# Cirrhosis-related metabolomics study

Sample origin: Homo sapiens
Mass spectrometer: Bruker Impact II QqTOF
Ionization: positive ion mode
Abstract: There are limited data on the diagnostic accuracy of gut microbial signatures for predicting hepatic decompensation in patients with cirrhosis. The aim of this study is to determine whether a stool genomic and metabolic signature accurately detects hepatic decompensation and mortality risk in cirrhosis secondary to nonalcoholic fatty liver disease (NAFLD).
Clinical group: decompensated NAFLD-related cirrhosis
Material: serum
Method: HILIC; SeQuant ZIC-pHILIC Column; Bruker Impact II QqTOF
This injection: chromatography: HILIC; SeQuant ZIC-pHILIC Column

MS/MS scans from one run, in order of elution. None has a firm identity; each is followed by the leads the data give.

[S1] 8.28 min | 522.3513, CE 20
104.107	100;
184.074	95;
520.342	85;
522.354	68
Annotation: Composition C26H53NO7P+; not identified further. This scan alone may not settle the call. Confidence 0.94.
Annotated peaks: m/z 104.107 C5H14NO+; m/z 184.074 C5H15NO4P+; m/z 522.354 precursor

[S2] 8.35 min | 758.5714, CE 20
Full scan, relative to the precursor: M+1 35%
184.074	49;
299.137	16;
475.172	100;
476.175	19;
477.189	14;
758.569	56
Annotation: Composition C42H81NO8P+; not identified further. Some main peaks are unassigned, so the spectrum may be mixed.

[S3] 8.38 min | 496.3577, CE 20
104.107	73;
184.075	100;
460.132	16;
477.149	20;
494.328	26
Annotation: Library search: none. Candidate ion formulas, none certain: C35H46NO+ (58% of fragment height). Fragments with one fitting formula: 104.107 C5H14NO+. Possible markers: 104.107 (choline).

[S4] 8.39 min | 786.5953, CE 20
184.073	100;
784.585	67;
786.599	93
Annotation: Tentative composition C44H85NO8P+. Likely class: Glycerophospholipids. This scan alone may not settle the call. Confidence 0.79.
Annotated peaks: m/z 184.073 C5H15NO4P+; m/z 786.599 precursor

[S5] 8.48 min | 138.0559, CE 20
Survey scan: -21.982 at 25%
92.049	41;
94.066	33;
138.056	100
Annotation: Composition C7H8NO2+; not identified further. Confidence 1.00.
Annotated peaks: m/z 92.049 C6H6N+ loss of CH2O2; m/z 94.066 C6H8N+ loss of CO2; m/z 138.056 precursor

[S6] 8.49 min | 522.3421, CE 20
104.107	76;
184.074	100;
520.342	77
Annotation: Tentatively the lipid LPC 18:2 (C26H50NO7P, [M+H]+). What was isolated is the M+2 isotope of that ion. Confidence 0.54.

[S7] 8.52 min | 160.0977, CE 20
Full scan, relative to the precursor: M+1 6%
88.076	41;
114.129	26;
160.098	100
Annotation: Composition C7H14NO3+; not identified further. This scan alone may not settle the call. Confidence 0.97.
Annotated peaks: m/z 88.076 C4H10NO+ loss of C3H4O2; m/z 160.098 precursor

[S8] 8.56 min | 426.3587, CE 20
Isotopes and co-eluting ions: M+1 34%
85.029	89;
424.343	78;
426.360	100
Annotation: Composition C25H48NO4+; not identified further. Likely class: Fatty Acyls. Confidence 0.97.
Annotated peaks: m/z 85.029 C4H5O2+; m/z 426.360 precursor

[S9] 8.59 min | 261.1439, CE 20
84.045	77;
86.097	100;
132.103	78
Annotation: Ion C11H21N2O5+, likely [M+H]+ of C11H20N2O5; structure open. Likely class: Carboxylic acids and derivatives. Confidence 1.00.
Candidates for C11H20N2O5 [M+H]+, with the chance of each: 0.19 gamma-Glutamylleucine, CC(C)CC(NC(=O)CCC(N)C(=O)O)C(=O)O; 0.11 gamma-Glu-Ile, CCC(C)C(NC(=O)CCC(N)C(=O)O)C(=O)O; 0.09 Glu-Leu, CC(C)CC(NC(=O)C(N)CCC(=O)O)C(=O)O; 0.61 something else
Annotated peaks: m/z 84.045 C4H6NO+; m/z 86.097 C5H12N+; m/z 132.103 C6H14NO2+

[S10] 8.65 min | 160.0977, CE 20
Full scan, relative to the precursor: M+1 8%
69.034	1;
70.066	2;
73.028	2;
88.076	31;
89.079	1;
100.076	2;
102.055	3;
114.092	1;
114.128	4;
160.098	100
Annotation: Likely Betonicine, C[N+]1(C)CC(O)CC1C(=O)[O-] (C7H13NO3, [M+H]+). Confidence 0.80.
Candidates, with the chance of each: 0.80 Betonicine, C[N+]1(C)CC(O)CC1C(=O)[O-] as [M+H]+; 0.05 4-methyl-1,4-oxazepane-6-carboxylic acid, CN1CCOCC(C(=O)O)C1 as [M+H]+; 0.04 4-hydroxy-1,1-dimethyl-3-pyrrolidin-1-iumcarboxylic acid, C[N+]1(C)CC(O)C(C(=O)O)C1 as [M]+; 0.11 something else
Annotated peaks: m/z 70.066 C4H8N+ pyrrolinium (proline/pyrrolidine immonium); m/z 73.028 C3H5O2+ loss of C4H9NO; m/z 88.076 C4H10NO+ loss of C3H4O2; m/z 100.076 C5H10NO+ loss of C2H4O2; m/z 102.055 C4H8NO2+ loss of C3H6O; m/z 160.098 precursor

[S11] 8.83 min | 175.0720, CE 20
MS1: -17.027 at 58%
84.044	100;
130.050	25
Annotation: Ion C6H11N2O4+, likely [M+H]+ of C6H10N2O4; structure open. Confidence 0.91.
Annotated peaks: m/z 84.044 C4H6NO+ loss of C2H5NO3; m/z 130.050 C5H8NO3+ loss of CH3NO

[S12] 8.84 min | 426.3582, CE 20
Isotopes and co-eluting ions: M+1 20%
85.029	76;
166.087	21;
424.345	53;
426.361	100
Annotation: Tentative composition C25H48NO4+. Confidence 0.55.
Annotated peaks: m/z 85.029 C4H5O2+; m/z 166.087 C9H12NO2+; m/z 426.361 precursor

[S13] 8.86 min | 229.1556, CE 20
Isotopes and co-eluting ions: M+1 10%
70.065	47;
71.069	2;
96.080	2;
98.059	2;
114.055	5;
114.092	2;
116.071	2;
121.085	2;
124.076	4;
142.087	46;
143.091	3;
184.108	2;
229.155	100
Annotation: [M]+ of C11H21N2O3; best candidate, uncertain: Tmap, CC(C(=O)N1CCCC1C(=O)[O-])[N+](C)(C)C. Confidence 0.62.
Candidates, with the chance of each: 0.62 Tmap, CC(C(=O)N1CCCC1C(=O)[O-])[N+](C)(C)C as [M]+; 0.03 C[N+](C)(C)CCC(=O)N1CCCC1C(=O)O as [M]+ (in silico); 0.35 something else
Annotated peaks: m/z 70.065 C4H8N+; m/z 98.059 C5H8NO+; m/z 114.055 C5H8NO2+; m/z 114.092 C6H12NO+; m/z 124.076 C7H10NO+; m/z 142.087 C7H12NO2+ loss of C4H9NO; m/z 229.155 precursor

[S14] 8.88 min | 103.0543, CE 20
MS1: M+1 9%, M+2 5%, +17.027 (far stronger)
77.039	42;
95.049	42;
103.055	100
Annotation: Composition C8H7+; not identified further.

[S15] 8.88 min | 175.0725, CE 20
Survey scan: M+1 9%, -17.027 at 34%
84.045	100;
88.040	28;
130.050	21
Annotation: Ion C6H11N2O4+, likely [M+H]+ of C6H10N2O4; structure open. Confidence 0.73.
Annotated peaks: m/z 84.045 C4H6NO+ loss of C2H5NO3; m/z 88.040 C3H6NO2+ loss of C3H5NO2; m/z 130.050 C5H8NO3+ loss of CH3NO

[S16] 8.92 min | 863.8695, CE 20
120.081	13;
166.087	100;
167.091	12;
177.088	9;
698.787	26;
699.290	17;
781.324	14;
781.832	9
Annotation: Likely multiply charged ion. This ion alone may not settle the call. Confidence 0.90. The spectrum may be mixed.
